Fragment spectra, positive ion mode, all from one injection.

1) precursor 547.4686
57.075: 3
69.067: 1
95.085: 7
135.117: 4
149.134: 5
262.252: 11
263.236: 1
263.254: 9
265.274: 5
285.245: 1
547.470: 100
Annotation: Small ions: 135.117 C10H15+, 95.085 C7H11+. No formula scored well. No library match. Retention time: 420 s.

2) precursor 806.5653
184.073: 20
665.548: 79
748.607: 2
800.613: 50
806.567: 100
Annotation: Ion formula probably C46H81NO8P+. Retention time: 427 s.

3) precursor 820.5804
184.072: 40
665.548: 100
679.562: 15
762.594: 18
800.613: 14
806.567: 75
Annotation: Ion formula probably C47H83NO8P+. Confidence 0.80. Retention time: 427 s.
Peak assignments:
- 184.072: C5H15NO4P+
- 762.594: C46H83O6P+•
- 806.567: C46H81NO8P+ (CH2 lost)

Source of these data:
Species: Rattus norvegicus
Preparation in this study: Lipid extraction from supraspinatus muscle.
This injection: health: rotator cuff tear; time: 60 days after surgery; setting: right shoulder; material: supraspinatus muscle
Dataset: Metabolomics Workbench ST000666 - GNPS - Rat Rotator Cuff Lipidomics
